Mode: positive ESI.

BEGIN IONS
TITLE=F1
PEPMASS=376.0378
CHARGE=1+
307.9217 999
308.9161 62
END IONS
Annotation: Ion formula probably C15H17Cl3N3O2+. Much of the strong signal is not assigned to this ion. RT = 27.9 min Energy setting: 35.

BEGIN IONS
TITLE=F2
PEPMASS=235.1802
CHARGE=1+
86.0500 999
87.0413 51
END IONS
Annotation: Ion formula probably C14H23N2O+. Much of the strong signal is not assigned to this ion. RT = 27.9 min Energy setting: 35.

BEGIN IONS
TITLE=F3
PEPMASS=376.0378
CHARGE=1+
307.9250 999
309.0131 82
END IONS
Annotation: Ion formula probably C15H17Cl3N3O2+. A better scan would help confirm this. Much of the strong signal is not assigned to this ion. RT = 27.9 min Energy setting: 35.

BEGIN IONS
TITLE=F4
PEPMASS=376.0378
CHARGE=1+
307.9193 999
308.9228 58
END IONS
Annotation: Ion formula probably C15H17Cl3N3O2+. A better scan would help confirm this. Much of the strong signal is not assigned to this ion. RT = 28.0 min Energy setting: 35.

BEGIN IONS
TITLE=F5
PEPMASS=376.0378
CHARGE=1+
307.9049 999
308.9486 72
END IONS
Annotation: Ion formula probably C15H17Cl3N3O2+. A better scan would help confirm this. Much of the strong signal is not assigned to this ion. RT = 28.0 min Energy setting: 35.

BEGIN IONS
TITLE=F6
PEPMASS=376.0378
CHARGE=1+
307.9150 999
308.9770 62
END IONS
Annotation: Ion formula probably C15H17Cl3N3O2+. A better scan would help confirm this. Much of the strong signal is not assigned to this ion. RT = 28.0 min Energy setting: 35.

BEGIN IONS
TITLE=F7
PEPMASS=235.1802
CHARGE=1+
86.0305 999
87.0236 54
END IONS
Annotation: Ion formula probably C14H23N2O+. Much of the strong signal is not assigned to this ion. RT = 28.0 min Energy setting: 35.

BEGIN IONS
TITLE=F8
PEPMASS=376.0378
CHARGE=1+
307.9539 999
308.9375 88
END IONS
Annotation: Ion formula probably C15H17Cl3N3O2+. A better scan would help confirm this. Much of the strong signal is not assigned to this ion. RT = 28.0 min Energy setting: 35.

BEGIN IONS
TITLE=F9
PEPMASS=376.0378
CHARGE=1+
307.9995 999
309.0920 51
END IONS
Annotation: Likely Prochloraz, CCCN(CCOc1c(Cl)cc(Cl)cc1Cl)C(=O)n1ccnc1 or a close isomer (C15H16Cl3N3O2, [M+H]+). Confidence 0.80. RT = 28.1 min Energy setting: 35.
Annotated peaks: 307.9995 = C12H13Cl3NO2+
Structure candidates for C15H16Cl3N3O2 [M+H]+, most likely first: Prochloraz, CCCN(CCOc1c(Cl)cc(Cl)cc1Cl)C(=O)n1ccnc1 0.37; not listed 0.63

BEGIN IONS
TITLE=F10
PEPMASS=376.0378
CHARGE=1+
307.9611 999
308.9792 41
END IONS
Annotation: Ion formula probably C15H17Cl3N3O2+. A better scan would help confirm this. Much of the strong signal is not assigned to this ion. RT = 28.1 min Energy setting: 35.

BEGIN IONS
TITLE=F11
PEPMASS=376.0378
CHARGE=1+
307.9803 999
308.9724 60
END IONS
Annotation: Ion formula probably C15H17Cl3N3O2+. A better scan would help confirm this. RT = 28.1 min Energy setting: 35.

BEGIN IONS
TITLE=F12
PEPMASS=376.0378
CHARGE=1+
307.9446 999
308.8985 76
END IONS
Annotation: Ion formula probably C15H17Cl3N3O2+. A better scan would help confirm this. Much of the strong signal is not assigned to this ion. RT = 28.2 min Energy setting: 35.

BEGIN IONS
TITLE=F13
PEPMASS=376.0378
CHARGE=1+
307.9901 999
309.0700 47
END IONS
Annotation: [M+H]+ of C15H16Cl3N3O2; best candidate, uncertain: Prochloraz, CCCN(CCOc1c(Cl)cc(Cl)cc1Cl)C(=O)n1ccnc1. A better scan would help confirm this. Confidence 0.69. RT = 28.2 min Energy setting: 35.
Structure candidates for C15H16Cl3N3O2 [M+H]+, most likely first: Prochloraz, CCCN(CCOc1c(Cl)cc(Cl)cc1Cl)C(=O)n1ccnc1 0.69; not listed 0.31

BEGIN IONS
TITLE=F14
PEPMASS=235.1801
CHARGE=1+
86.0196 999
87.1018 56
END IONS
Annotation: Ion formula probably C14H23N2O+. Much of the strong signal is not assigned to this ion. RT = 28.2 min Energy setting: 35.

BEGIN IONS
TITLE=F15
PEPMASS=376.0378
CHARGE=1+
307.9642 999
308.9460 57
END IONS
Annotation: [M+H]+ of C15H16Cl3N3O2; best candidate, uncertain: Prochloraz, CCCN(CCOc1c(Cl)cc(Cl)cc1Cl)C(=O)n1ccnc1. A better scan would help confirm this. Confidence 0.69. RT = 28.2 min Energy setting: 35.
Structure candidates for C15H16Cl3N3O2 [M+H]+, most likely first: Prochloraz, CCCN(CCOc1c(Cl)cc(Cl)cc1Cl)C(=O)n1ccnc1 0.69; not listed 0.31

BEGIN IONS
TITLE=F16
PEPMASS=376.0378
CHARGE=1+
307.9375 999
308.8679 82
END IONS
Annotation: The ion is C15H17Cl3N3O2+. A better scan would help confirm this. Much of the strong signal is not assigned to this ion. RT = 28.2 min Energy setting: 35.

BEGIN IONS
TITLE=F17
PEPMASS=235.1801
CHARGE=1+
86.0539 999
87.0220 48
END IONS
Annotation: Ion formula probably C14H23N2O+. Much of the strong signal is not assigned to this ion. RT = 28.3 min Energy setting: 35.

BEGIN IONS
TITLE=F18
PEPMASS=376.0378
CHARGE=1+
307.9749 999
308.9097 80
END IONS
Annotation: [M+H]+ of C15H16Cl3N3O2; best candidate, uncertain: Prochloraz, CCCN(CCOc1c(Cl)cc(Cl)cc1Cl)C(=O)n1ccnc1. Class: Phenol ethers. A better scan would help confirm this. Confidence 0.69. RT = 28.3 min Energy setting: 35.
Annotated peaks: 307.9749 = C10H9Cl3N3O2+
Structure candidates for C15H16Cl3N3O2 [M+H]+, most likely first: Prochloraz, CCCN(CCOc1c(Cl)cc(Cl)cc1Cl)C(=O)n1ccnc1 0.69; not listed 0.31

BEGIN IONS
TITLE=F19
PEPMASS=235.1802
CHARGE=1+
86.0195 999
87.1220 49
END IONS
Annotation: Ion formula probably C14H23N2O+. Much of the strong signal is not assigned to this ion. RT = 28.3 min Energy setting: 35.

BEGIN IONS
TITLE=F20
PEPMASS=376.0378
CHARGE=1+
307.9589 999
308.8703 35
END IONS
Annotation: The ion is C15H17Cl3N3O2+. A better scan would help confirm this. Much of the strong signal is not assigned to this ion. RT = 28.3 min Energy setting: 35.

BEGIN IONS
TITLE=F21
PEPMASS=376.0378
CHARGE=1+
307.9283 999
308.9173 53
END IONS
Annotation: Ion formula probably C15H17Cl3N3O2+. A better scan would help confirm this. Much of the strong signal is not assigned to this ion. RT = 28.3 min Energy setting: 35.

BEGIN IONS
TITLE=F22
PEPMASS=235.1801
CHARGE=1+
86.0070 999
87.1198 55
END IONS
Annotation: Ion formula probably C14H23N2O+. Much of the strong signal is not assigned to this ion. RT = 28.3 min Energy setting: 35.

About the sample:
Study organism: Cucurbita maxima
Instrument: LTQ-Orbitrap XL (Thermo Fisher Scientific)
Sample: treatment: raw; isolate: KDRI2022_SE67_CM0001; tissue: fruit
Title: LC-MS analysis of boiled squash
